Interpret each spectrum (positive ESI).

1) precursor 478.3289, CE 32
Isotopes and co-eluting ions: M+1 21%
478.329: 100 "C24H49NO6P+ precursor" / 86.096: 51 "C5H12N+" / 163.016: 23 "C5H8O4P+" / 125.000: 16 "C2H6O4P+" / 419.256: 12 "C21H40O6P+ loss of C3H9N" / 184.074: 6 "C5H15NO4P+" / 71.073: 5 / 181.026: 4 "C5H10O5P+" / 57.070: 3 "C4H9+" / 71.086: 3 "C5H11+"
Annotation?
Likely the lipid LPC 16:0 (C24H50NO7P, [M+H-H2O]+). Estimated probability 0.82. RT 15.7 min.

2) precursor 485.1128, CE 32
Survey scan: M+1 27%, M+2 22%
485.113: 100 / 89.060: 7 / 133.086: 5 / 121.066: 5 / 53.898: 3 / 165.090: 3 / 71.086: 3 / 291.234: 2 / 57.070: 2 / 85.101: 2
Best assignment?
By mass alone: 133.086 C6H13O3+, 89.060 C4H9O2+, 85.101 C6H13+, 71.086 C5H11+, 57.070 C4H9+. Possible markers: 133.086 (polyethylene glycol unit), 89.060 (polyethylene glycol unit). RT 15.5 min.

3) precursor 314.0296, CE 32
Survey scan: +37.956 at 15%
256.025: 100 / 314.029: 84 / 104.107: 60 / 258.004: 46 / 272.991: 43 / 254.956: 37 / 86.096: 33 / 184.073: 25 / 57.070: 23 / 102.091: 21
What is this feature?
Precursor loses C3H9N to 254.956. By mass alone: 104.107 C5H14NO+, 102.091 C5H12NO+, 86.096 C5H12N+, 57.070 C4H9+. Possible markers: 104.107 (choline). RT 15.7 min.

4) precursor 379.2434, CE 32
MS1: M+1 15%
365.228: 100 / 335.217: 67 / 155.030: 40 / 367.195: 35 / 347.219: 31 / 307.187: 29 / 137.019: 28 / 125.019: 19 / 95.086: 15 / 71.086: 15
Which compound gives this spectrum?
Precursor loses CH4O to 347.219. By mass alone: 95.086 C7H11+, 71.086 C5H11+. RT 15.5 min.

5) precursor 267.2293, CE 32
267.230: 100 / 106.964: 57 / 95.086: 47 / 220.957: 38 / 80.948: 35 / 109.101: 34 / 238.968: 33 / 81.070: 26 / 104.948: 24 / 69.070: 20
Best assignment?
Unknown. The spectrum may be mixed. RT 15.6 min.

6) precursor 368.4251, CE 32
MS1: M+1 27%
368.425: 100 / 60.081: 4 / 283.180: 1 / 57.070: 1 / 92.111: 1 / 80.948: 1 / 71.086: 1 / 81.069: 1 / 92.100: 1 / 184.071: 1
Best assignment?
[M]+ of C25H54N; a weak lead is docosyl(trimethyl)azanium, CCCCCCCCCCCCCCCCCCCCCC[N+](C)(C)C or something close to it. RT 15.6 min.

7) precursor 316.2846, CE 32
106.086: 100 "C4H12NO2+" / 88.076: 62 "C4H10NO+" / 57.070: 27 "C4H9+" / 70.065: 21 "C4H8N+" / 71.086: 20 "C5H11+" / 298.311: 18 / 85.101: 12 "C6H13+" / 102.091: 9 "C5H12NO+" / 134.082: 9 "C5H12NO3+ loss of C13H26" / 256.263: 6 "C16H34NO+ loss of C2H4O2"
What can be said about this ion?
Likely formula C18H37NO3 ([M+H]+, ion C18H38NO3+). Estimated probability 0.71. The spectrum may be mixed. RT 15.5 min.
Ranked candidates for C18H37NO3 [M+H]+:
N,N-bis(2-hydroxyethyl)tetradecanamide, CCCCCCCCCCCCCC(=O)N(CCO)CCO: 0.25
something else: 0.75

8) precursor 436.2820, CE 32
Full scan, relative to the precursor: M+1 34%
184.073: 100 "C5H15NO4P+" / 155.011: 65 "C3H8O5P+" / 436.288: 33 "C21H43NO6P+ precursor" / 282.278: 33 / 393.240: 25 "C19H38O6P+ loss of C2H5N" / 264.268: 22 "C18H34N+ loss of C3H9O6P" / 86.096: 18 "C5H12N+" / 185.077: 11 / 239.238: 10 "C16H31O+ loss of C5H12NO5P" / 57.070: 10 "C4H9+"
What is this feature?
A weak lead: LPE 16:0, C21H44NO7P, [M+H-H2O]+. Estimated probability 0.64. RT 15.7 min.

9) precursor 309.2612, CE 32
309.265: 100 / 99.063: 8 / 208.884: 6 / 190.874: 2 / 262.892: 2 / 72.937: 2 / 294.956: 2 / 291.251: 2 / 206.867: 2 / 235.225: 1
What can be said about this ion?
Unassigned. The spectrum may be mixed. RT 15.5 min.

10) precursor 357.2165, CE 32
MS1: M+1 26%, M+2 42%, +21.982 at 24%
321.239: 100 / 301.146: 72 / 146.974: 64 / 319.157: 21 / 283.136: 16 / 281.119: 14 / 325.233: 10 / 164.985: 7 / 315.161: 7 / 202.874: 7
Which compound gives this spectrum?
Ion formula probably C18H35ClNaO3+. A better scan would help confirm this. Much of the strong signal is not assigned to this ion. RT 15.5 min.

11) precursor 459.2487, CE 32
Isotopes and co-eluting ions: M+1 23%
459.248: 100 "C21H41NaO7P+ precursor" / 146.982: 33 "C2H5NaO4P+" / 313.274: 17 "C19H37O3+ loss of C2H4NaO4P" / 51.024: 3 / 57.070: 3 "C4H9+" / 415.224: 3 / 71.086: 2 "C5H11+" / 85.101: 2 "C6H13+" / 95.086: 2 "C7H11+" / 51.030: 2
What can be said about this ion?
Ion formula probably C21H41NaO7P+. Likely class: Glycerophospholipids. Estimated probability 0.59. RT 15.7 min.
Ranked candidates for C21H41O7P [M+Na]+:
CCCCCCCCCCCCCCCC(=O)OCC(O)COP1(=O)OCCO1 (in silico): 0.12
something else: 0.88

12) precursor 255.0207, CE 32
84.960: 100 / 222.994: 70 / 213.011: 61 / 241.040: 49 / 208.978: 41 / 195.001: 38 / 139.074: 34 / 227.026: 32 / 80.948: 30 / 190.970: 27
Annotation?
Reads as calcium adduct ion (CaC6H15O6S+). Estimated probability 0.57. The spectrum may be mixed. RT 15.6 min.

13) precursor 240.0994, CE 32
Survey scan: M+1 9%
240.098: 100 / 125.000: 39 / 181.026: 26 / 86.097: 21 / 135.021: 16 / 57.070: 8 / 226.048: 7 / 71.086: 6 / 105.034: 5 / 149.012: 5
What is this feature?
Precursor loses C3H9N to 181.026. Ranked ion formulas (unconfirmed): C8H19NO5P+ (51% of fragment height). Top candidate: [M+H]+ of C8H18NO5P. Under C8H19NO5P+: assigned ions: 181.026 C5H10O5P+, 135.021 C4H8O3P+, 125.000 C2H6O4P+, 105.034 C7H5O+, 86.097 C5H12N+, 71.086 C5H11+, 57.070 C4H9+. RT 15.5 min.

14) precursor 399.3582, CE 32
296.295: 100 "C19H38NO+ loss of C4H9NO2" / 159.009: 12 / 313.181: 8 / 287.088: 6
Annotation?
[M+H]+ of C23H46N2O3; probably pendecamaine, CCCCCCCCCCCCCCCC(=O)NCCC[N+](C)(C)CC(=O)[O-] or a near isomer. Likely class: Carboxylic acids and derivatives. Estimated probability 0.80. The spectrum may be mixed. RT 15.5 min.
Ranked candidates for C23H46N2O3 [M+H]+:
pendecamaine, CCCCCCCCCCCCCCCC(=O)NCCC[N+](C)(C)CC(=O)[O-]: 0.80
something else: 0.20

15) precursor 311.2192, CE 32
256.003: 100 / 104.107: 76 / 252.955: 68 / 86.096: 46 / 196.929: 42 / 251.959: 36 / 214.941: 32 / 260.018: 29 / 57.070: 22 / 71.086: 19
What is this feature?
By mass alone: 104.107 C5H14NO+, 86.096 C5H12N+, 71.086 C5H11+, 57.070 C4H9+. Possible markers: 104.107 (choline). The spectrum may be mixed. RT 15.7 min.

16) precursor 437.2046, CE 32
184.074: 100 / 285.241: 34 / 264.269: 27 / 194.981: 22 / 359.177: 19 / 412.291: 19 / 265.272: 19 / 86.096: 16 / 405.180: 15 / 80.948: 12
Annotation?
Precursor loses CH4O to 405.180. By mass alone: 86.096 C5H12N+. RT 15.6 min.

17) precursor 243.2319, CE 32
243.232: 100 "C15H31O2+ precursor" / 103.075: 20 "C5H11O2+ loss of C10H20" / 57.070: 16 "C4H9+ loss of C11H22O2" / 117.091: 12 "C6H13O2+ loss of C9H18" / 71.086: 10 "C5H11+ loss of C10H20O2" / 69.070: 8 "C5H9+ loss of C10H22O2" / 83.086: 6 "C6H11+ loss of C9H20O2" / 85.101: 6 "C6H13+ loss of C9H18O2" / 55.055: 5 "C4H7+ loss of C11H24O2" / 97.101: 4 "C7H13+ loss of C8H18O2"
Identity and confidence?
Likely formula C15H30O2 ([M+H]+, ion C15H31O2+). Likely class: Fatty Acyls. Estimated probability 0.97. The spectrum may be mixed. RT 15.5 min.
Ranked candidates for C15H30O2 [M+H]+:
Pentadecanoic acid, CCCCCCCCCCCCCCC(=O)O: 0.12
Methyl tetradecanoate, CCCCCCCCCCCCCC(=O)OC: 0.04
something else: 0.84

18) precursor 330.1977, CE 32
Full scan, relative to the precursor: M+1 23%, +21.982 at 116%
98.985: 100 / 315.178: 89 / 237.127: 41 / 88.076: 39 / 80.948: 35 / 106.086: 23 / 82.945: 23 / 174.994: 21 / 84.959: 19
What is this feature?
By mass alone: 106.086 C4H12NO2+, 88.076 C4H10NO+. RT 15.6 min.

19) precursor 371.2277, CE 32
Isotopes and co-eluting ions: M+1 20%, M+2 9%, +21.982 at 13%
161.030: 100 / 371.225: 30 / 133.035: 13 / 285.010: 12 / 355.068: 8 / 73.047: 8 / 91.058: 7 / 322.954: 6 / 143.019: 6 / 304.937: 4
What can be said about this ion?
Ion formula probably C16H35O9+. This spectrum alone may not be enough to confirm it. RT 15.5 min.

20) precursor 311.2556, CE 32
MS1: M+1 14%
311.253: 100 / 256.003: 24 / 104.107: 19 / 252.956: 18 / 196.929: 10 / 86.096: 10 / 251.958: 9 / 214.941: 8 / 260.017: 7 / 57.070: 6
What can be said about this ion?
By mass alone: 104.107 C5H14NO+, 86.096 C5H12N+, 57.070 C4H9+. Possible markers: 104.107 (choline). RT 15.7 min.

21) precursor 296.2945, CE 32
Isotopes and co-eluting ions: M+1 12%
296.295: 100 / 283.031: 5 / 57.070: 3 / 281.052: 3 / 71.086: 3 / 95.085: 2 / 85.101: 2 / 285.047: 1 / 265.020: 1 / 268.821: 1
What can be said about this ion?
Composition C19H38NO+; not identified further. A better scan would help confirm this. RT 15.5 min.

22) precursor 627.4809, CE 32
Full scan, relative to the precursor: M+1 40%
325.235: 100 "C17H34NaO4+" / 341.303: 13 / 343.233: 9 / 95.085: 5 "C7H11+"
Annotation?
Likely the lipid MG 14:0 (C17H34O4, [2M+Na]+). This ion alone may not settle the call. Estimated probability 0.77. RT 15.5 min.

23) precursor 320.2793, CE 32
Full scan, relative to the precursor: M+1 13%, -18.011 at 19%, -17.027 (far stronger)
285.242: 100 "C17H33O3+ loss of H2O + NH3" / 211.206: 50 "C14H27O+ loss of C3H11NO3" / 95.086: 22 "C7H11+" / 71.086: 21 "C5H11+" / 57.070: 21 "C4H9+" / 85.101: 16 "C6H13+" / 109.101: 14 "C8H13+" / 81.070: 11 "C6H9+" / 221.884: 11 / 123.118: 8 "C9H15+ loss of C8H23NO4"
Which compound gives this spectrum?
Likely the lipid MG 14:0 (C17H34O4, [M+NH4]+). Estimated probability 0.83. RT 15.5 min.

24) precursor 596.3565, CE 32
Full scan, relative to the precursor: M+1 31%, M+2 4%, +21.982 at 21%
184.073: 100 "C5H15NO4P+" / 86.096: 12 "C5H12N+" / 596.358: 9 "C28H55NO10P+ precursor" / 125.000: 8 "C2H6O4P+"
Annotation?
Likely the lipid PC 20:1;O2 (C28H54NO10P, [M+H]+). Estimated probability 0.77. RT 15.6 min.

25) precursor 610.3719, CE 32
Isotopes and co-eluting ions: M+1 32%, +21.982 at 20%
184.074: 100 "C5H15NO4P+" / 86.096: 11 "C5H12N+" / 125.000: 7 "C2H6O4P+" / 610.372: 6 "C29H57NO10P+ precursor"
Which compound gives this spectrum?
A weak lead: PC 21:1;O2, C29H56NO10P, [M+H]+. Estimated probability 0.97. RT 15.6 min.

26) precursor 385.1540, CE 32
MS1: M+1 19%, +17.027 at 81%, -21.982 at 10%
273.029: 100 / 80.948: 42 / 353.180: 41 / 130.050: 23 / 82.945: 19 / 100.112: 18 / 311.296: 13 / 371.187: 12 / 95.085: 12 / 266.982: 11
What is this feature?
[M+Na]+ of C20H27O4P, probably 2-Ethylhexyl diphenyl phosphate, CCCCC(CC)COP(=O)(Oc1ccccc1)Oc1ccccc1. RT 15.6 min.

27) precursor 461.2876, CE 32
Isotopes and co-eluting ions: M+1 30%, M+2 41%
461.288: 100 "C25H42NaO6+ precursor" / 443.276: 22 "C25H40NaO5+ loss of H2O" / 71.085: 1 "C5H11+" / 443.136: 1
Annotation?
Ion formula probably C25H42NaO6+. Estimated probability 0.81. RT 15.6 min.

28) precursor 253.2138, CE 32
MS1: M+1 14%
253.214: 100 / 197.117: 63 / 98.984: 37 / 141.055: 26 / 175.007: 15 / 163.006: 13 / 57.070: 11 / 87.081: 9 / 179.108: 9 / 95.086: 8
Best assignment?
By mass alone: 87.081 C5H11O+, 57.070 C4H9+. RT 15.6 min.

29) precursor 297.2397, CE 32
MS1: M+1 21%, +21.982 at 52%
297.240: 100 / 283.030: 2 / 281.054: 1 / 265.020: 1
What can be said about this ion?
Likely siloxane background ion. A better scan would help confirm this. Estimated probability 0.93. RT 15.5 min.

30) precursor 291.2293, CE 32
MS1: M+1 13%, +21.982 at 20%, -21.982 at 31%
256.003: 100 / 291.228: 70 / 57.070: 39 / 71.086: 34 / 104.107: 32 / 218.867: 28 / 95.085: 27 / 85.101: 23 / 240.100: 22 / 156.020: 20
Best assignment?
By mass alone: 104.107 C5H14NO+, 95.085 C7H11+, 85.101 C6H13+, 71.086 C5H11+, 57.070 C4H9+. Possible markers: 104.107 (choline). RT 15.6 min.

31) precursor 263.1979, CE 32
245.226: 100 / 95.086: 57 "C7H11+ loss of C6H12N6" / 81.070: 49 "C6H9+ loss of C7H14N6" / 109.101: 42 "C8H13+ loss of C5H10N6" / 133.102: 30 / 67.054: 25 "C5H7+ loss of C8H16N6" / 147.116: 25 / 135.117: 25 / 121.101: 24 "C9H13+ loss of C4H10N6" / 93.070: 24 "C7H9+ loss of C6H14N6"
Annotation?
Ion formula probably C13H23N6+. This spectrum alone may not be enough to confirm it. Estimated probability 0.80. The spectrum may be mixed. RT 15.5 min.
Ranked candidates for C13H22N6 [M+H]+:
CC(C)(C)Nc1nc(NC2CC2)nc(NC2CC2)n1 (in silico): 0.11
something else: 0.89

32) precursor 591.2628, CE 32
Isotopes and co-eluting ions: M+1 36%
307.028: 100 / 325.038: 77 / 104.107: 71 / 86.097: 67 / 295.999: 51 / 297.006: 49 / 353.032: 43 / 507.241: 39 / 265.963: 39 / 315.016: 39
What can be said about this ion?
By mass alone: 104.107 C5H14NO+, 86.097 C5H12N+. Possible markers: 104.107 (choline). RT 15.7 min.

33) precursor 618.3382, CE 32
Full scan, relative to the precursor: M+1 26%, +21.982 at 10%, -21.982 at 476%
435.272: 100 "C23H40NaO6+ loss of C5H14NO4P" / 559.264: 86 "C25H45NaO10P+ loss of C3H9N" / 618.339: 61 "C28H54NNaO10P+ precursor" / 146.982: 59 "C2H5NaO4P+" / 86.096: 41 "C5H12N+" / 441.238: 12 "C21H39NaO6P+ loss of C7H15NO4" / 104.108: 6 "C5H14NO+" / 459.251: 5 "C23H40O7P+ loss of C5H14NNaO3" / 303.026: 4
What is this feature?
A weak lead: PC 20:1;O2, C28H54NO10P, [M+Na]+. Estimated probability 0.54. RT 15.6 min.

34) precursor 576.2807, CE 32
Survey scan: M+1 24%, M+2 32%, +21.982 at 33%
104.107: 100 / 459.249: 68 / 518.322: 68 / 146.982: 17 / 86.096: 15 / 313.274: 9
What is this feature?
By mass alone: 104.107 C5H14NO+, 86.096 C5H12N+. Possible markers: 104.107 (choline). RT 15.7 min.

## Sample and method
MS platform: Thermo Q Exactive HF-X Orbitrap
Sample: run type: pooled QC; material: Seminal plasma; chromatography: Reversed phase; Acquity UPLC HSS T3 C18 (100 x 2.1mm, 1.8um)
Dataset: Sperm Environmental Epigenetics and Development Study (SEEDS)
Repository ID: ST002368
